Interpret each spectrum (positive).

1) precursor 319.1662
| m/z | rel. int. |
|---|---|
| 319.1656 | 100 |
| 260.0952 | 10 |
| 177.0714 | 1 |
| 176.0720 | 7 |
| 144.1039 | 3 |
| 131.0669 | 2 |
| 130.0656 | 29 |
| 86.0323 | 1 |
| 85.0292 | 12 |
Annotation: C17H23N2O4+; most likely C17H22N2O4 as [M+H]+. No structure assigned. A better scan would help confirm this. (p = 0.76). It comes off at 3.8 min.
Structure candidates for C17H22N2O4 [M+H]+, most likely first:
  C[N+](C)(C)CC(CC(=O)[O-])OC(=O)Cc1c[nH]c2ccccc12 26%
  C[N+](C)(C)CC(CC(=O)[O-])OC(=O)Cn1ccc2ccccc21 (in silico) 3%
  something else 71%
Peak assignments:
  85.0292 = C4H5O2+
  130.0656 = C9H8N+
  176.0720 = C10H10NO2+
  177.0714 = C14H9+
  319.1656 = C17H23N2O4+ (precursor)

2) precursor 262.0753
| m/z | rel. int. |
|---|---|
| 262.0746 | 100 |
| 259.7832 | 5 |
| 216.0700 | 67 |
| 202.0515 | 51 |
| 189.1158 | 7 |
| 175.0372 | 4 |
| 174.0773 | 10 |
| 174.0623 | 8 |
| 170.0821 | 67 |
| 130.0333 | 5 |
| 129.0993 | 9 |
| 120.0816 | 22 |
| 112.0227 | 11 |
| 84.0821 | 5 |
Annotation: Losses from the precursor: CH2O2 to 216.0700. Small ions: 170.0821 C8H12NO3+, 120.0816 C8H10N+. Formula: undetermined. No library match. It comes off at 4.3 min.

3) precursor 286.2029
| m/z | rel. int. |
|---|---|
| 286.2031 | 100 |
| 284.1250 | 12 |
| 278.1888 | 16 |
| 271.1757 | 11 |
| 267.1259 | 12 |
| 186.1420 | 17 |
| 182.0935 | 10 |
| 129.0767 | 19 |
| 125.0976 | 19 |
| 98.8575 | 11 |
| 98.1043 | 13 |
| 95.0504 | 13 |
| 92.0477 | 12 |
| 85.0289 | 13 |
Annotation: Ion formula C15H28NO4+; adduct and structure open. A better scan would help confirm this. It comes off at 4.7 min.

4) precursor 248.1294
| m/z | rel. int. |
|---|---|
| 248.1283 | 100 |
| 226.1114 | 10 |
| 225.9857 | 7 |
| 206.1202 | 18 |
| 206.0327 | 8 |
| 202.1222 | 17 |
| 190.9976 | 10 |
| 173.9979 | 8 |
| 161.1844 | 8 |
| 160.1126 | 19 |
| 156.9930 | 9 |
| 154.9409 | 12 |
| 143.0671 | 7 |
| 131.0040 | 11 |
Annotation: Ion formula C14H18NO3+; adduct and structure open. A better scan would help confirm this. It comes off at 5.3 min.

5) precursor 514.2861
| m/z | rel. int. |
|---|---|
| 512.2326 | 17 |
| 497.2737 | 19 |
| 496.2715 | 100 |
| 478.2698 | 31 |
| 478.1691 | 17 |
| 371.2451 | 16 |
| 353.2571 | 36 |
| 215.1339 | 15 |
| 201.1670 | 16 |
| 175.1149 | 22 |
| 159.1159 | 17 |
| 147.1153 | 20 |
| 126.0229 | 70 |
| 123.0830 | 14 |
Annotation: Ion formula C26H44NO7S+; adduct and structure open. A better scan would help confirm this. It comes off at 5.3 min.

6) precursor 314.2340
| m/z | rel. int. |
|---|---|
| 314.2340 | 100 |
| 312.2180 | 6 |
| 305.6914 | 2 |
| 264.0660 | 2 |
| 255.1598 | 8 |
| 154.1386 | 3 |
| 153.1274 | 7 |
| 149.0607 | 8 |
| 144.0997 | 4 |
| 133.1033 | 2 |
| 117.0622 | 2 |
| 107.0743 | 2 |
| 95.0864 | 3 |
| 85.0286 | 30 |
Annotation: Best ion formula, uncertain: C17H32NO4+. (p = 0.85). It comes off at 5.4 min.
Peak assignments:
  85.0286 = C4H5O2+
  95.0864 = C7H11+
  149.0607 = C9H9O2+
  153.1274 = C10H17O+
  255.1598 = C14H23O4+
  314.2340 = C17H32NO4+ (precursor)

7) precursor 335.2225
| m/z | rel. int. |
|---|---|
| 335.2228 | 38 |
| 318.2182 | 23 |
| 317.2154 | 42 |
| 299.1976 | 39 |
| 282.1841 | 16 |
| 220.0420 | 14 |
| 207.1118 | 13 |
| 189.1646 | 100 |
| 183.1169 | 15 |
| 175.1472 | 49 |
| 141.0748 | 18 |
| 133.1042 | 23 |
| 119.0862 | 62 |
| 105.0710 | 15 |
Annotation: C20H31O4+; most likely C20H30O4 as [M+H]+. No structure assigned. It comes off at 5.4 min.

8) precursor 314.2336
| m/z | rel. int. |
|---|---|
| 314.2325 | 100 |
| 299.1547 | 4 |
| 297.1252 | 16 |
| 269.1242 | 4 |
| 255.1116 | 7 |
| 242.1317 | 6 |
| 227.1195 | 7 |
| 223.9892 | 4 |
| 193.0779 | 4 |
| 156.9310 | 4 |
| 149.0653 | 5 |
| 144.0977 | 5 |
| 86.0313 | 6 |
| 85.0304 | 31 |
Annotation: Best ion formula, uncertain: C17H32NO4+. A better scan would help confirm this. It comes off at 5.7 min.

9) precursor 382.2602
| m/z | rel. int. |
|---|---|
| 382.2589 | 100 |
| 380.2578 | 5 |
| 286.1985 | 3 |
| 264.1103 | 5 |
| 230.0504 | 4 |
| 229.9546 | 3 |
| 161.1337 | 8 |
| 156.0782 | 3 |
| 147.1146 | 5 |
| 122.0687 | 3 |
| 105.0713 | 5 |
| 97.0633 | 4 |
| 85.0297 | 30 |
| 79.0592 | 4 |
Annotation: Best ion formula, uncertain: C21H36NO5+. It comes off at 5.8 min.

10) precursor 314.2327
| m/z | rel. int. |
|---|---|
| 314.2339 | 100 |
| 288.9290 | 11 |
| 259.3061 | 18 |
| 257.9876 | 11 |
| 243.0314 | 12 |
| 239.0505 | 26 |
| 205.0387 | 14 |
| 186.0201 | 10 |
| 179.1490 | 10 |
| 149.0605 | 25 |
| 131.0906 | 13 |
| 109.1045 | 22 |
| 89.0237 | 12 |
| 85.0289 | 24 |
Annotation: Best ion formula, uncertain: C17H32NO4+. A better scan would help confirm this. It comes off at 5.9 min.

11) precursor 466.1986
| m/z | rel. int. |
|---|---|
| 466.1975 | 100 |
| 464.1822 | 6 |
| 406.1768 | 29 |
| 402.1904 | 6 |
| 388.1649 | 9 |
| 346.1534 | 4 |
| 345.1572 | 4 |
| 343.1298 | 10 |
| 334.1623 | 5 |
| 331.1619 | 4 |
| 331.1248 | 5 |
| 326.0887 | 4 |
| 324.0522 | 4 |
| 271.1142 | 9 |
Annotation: Best ion formula, uncertain: C25H28N3O6+. (p = 0.55). It comes off at 5.9 min.
Structure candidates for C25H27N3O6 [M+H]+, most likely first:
  Uroerythrin, C=CC1=C(C)C(=O)N=C1C=c1[nH]c(=Cc2[nH]c(O)c(C)c2CCC(=O)O)c(CCC(=O)O)c1C 32%
  C=CC1=C(C)C(C=c2[nH]c(=Cc3[nH]c(O)c(C)c3CCC(=O)O)c(CCC(=O)O)c2C)=NC1=O 5%
  C=CC1=C(C)C(=Cc2[nH]c(C=C3NC(=O)C(C)=C3CCC(=O)O)c(CCC(=O)O)c2C)NC1=O 3%
  something else 60%
Peak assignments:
  324.0522 = C17H10NO6+
  331.1248 = C24H15N2+
  343.1298 = C18H19N2O5+
  346.1534 = C18H22N2O5+•
  388.1649 = C20H24N2O6+•
  406.1768 = C23H24N3O4+
  466.1975 = C25H28N3O6+ (precursor)

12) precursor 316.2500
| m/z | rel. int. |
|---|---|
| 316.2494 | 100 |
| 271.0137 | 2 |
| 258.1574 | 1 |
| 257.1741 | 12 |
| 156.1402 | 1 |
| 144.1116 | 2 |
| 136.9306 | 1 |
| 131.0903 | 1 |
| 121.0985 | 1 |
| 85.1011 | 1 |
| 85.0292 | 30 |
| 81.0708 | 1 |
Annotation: Ion formula C17H34NO4+; adduct and structure open. A better scan would help confirm this. (p = 0.97). It comes off at 6.1 min.
Peak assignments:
  81.0708 = C6H9+
  85.0292 = C4H5O2+
  85.1011 = C6H13+
  316.2494 = C17H34NO4+ (precursor)

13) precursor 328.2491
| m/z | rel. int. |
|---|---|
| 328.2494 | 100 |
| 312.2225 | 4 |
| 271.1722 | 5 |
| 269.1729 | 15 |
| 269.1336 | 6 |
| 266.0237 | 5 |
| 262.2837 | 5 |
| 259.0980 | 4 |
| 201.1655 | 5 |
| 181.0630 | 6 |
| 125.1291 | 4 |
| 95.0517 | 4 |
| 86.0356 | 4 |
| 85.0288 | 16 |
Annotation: Best ion formula, uncertain: C18H34NO4+. It comes off at 6.1 min.

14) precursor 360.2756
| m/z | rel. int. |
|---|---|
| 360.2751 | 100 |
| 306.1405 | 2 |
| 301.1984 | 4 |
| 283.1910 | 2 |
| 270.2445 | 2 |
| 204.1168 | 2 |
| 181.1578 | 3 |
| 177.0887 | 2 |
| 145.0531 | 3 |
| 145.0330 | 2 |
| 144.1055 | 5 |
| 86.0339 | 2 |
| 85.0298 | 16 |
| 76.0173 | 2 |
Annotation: Best ion formula, uncertain: C19H38NO5+. It comes off at 6.1 min.

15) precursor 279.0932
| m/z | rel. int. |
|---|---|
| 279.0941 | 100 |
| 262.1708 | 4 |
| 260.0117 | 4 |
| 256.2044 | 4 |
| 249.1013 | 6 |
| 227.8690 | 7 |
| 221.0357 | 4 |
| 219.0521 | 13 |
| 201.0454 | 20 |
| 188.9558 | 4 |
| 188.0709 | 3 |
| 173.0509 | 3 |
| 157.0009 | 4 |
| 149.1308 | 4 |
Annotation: Ion formula C18H16OP+; adduct and structure open. A better scan would help confirm this. It comes off at 6.3 min.

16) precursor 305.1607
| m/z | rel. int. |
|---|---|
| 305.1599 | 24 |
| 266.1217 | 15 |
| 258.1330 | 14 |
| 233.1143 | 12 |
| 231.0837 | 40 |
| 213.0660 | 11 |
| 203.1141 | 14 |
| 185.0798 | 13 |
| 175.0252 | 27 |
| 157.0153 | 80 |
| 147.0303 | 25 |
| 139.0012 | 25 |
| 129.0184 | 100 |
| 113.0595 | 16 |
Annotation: Best ion formula, uncertain: C14H25O7+. A better scan would help confirm this. It comes off at 6.4 min.

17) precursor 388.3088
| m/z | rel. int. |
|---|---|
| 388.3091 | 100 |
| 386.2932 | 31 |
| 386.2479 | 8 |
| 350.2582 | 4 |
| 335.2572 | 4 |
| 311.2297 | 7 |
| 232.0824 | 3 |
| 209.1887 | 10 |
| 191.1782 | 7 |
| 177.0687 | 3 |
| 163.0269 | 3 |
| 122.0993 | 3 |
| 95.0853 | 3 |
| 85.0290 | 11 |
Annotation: Small ions: 85.0290 C4H5O2+. Formula: undetermined. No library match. It comes off at 6.4 min.

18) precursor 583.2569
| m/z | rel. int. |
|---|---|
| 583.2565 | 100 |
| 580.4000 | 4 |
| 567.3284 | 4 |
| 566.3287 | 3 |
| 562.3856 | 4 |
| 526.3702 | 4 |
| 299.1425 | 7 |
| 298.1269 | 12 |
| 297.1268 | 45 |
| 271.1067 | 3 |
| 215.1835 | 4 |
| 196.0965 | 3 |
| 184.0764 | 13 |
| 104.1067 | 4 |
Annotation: C33H35N4O6+; most likely C33H34N4O6 as [M+H]+. No structure assigned. (p = 0.84). It comes off at 6.6 min.
Structure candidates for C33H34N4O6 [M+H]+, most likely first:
  C=CC1=C(C)C(=O)NC1=Cc1[nH]c(Cc2[nH]c3c(c2CCC(=O)O)C(C)C2=C(C=C)C(=O)NC2=C3)c(CCC(=O)O)c1C 12%
  something else 88%
Peak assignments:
  104.1067 = C5H14NO+
  184.0764 = C12H10NO+
  297.1268 = C20H15N3+•
  299.1425 = C20H17N3+•
  583.2565 = C33H35N4O6+ (precursor)

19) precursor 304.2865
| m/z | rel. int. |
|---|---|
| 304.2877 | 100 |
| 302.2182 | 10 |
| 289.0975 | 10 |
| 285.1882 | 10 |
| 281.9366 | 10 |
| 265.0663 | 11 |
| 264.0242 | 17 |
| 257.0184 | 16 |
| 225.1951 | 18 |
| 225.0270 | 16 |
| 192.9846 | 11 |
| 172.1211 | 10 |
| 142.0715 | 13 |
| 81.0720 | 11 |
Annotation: Best ion formula, uncertain: C17H38NO3+. A better scan would help confirm this. Much of the strong signal is not assigned to this ion. It comes off at 6.7 min.

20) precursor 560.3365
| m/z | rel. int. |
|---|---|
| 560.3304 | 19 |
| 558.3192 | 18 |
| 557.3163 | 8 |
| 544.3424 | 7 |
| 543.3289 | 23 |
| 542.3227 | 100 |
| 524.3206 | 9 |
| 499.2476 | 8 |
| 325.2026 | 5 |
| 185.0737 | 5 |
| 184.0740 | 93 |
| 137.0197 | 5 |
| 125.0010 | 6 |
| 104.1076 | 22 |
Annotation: Ion formula C28H51NO8P+; adduct and structure open. It comes off at 6.7 min.

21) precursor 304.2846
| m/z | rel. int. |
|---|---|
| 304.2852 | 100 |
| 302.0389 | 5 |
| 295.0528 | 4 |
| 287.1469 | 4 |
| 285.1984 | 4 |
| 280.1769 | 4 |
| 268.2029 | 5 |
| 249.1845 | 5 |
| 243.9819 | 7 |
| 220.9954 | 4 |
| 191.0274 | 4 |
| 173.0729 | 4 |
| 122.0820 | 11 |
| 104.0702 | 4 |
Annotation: Best ion formula, uncertain: C17H38NO3+. A better scan would help confirm this. It comes off at 6.8 min.

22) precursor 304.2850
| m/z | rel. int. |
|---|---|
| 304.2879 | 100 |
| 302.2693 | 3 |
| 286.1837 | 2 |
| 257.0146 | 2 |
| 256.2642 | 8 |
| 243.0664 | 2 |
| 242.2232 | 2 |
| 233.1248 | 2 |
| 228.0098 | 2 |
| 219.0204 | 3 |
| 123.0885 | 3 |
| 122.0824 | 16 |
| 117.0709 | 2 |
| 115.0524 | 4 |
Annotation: Best ion formula, uncertain: C17H38NO3+. It comes off at 6.9 min.

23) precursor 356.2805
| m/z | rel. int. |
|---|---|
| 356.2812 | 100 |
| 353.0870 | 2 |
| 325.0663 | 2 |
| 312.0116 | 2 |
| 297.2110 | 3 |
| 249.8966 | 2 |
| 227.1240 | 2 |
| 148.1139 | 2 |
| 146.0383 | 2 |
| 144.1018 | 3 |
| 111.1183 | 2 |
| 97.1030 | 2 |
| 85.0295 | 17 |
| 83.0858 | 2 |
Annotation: Tentatively the lipid CAR 13:1 (C20H37NO4, [M+H]+). (p = 0.58). It comes off at 6.9 min.
Peak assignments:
  83.0858 = C6H11+
  85.0295 = C4H5O2+
  111.1183 = C8H15+
  144.1018 = C7H14NO2+
  356.2812 = C20H38NO4+ (precursor)

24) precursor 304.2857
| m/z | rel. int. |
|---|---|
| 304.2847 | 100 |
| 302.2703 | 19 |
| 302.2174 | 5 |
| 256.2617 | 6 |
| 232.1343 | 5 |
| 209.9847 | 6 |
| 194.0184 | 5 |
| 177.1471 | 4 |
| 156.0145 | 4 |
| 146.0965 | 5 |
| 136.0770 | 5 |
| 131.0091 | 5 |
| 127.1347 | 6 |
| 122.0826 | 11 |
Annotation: Best ion formula, uncertain: C17H38NO3+. A better scan would help confirm this. It comes off at 6.9 min.

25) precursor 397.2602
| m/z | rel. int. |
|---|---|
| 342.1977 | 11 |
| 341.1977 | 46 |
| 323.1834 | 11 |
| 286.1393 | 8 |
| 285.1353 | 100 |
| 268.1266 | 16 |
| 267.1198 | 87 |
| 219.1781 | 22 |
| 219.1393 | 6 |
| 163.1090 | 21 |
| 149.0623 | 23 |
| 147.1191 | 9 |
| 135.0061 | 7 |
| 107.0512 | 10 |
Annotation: Best ion formula, uncertain: C22H37O6+. A better scan would help confirm this. It comes off at 7.0 min.

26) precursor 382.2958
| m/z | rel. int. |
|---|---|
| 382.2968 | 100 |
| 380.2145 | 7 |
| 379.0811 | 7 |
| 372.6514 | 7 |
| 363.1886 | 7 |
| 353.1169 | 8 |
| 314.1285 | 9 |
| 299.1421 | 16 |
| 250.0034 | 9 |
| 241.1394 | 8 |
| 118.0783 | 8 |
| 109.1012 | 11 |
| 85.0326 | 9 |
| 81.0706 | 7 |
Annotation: Best ion formula, uncertain: C22H40NO4+. It comes off at 7.0 min.

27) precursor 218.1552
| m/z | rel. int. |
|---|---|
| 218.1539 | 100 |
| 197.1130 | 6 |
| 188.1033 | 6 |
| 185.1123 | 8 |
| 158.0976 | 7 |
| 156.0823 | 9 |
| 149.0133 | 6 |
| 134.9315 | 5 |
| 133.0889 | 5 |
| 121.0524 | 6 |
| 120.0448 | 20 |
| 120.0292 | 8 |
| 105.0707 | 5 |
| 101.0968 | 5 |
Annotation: Best ion formula, uncertain: C14H20NO+. A better scan would help confirm this. It comes off at 7.0 min.

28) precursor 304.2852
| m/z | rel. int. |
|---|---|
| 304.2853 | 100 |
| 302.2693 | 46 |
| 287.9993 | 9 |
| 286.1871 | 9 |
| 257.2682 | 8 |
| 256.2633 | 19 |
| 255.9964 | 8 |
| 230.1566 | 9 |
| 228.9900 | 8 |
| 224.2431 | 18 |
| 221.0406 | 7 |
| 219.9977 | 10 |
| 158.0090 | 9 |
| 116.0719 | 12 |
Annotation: Best ion formula, uncertain: C17H38NO3+. It comes off at 7.1 min.

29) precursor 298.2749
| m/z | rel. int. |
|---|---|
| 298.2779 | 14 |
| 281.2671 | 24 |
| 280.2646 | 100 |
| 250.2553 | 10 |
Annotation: C18H36NO2+; most likely C18H35NO2 as [M+H]+. No structure assigned. A better scan would help confirm this. (p = 0.86). It comes off at 7.2 min.
Peak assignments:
  280.2646 = C18H34NO+
  298.2779 = C18H36NO2+ (precursor)

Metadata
Sample origin: Mus musculus
Mass spectrometer: maXis
Material: placenta
Treatment: poly I:C, no Streptococcus
Dataset: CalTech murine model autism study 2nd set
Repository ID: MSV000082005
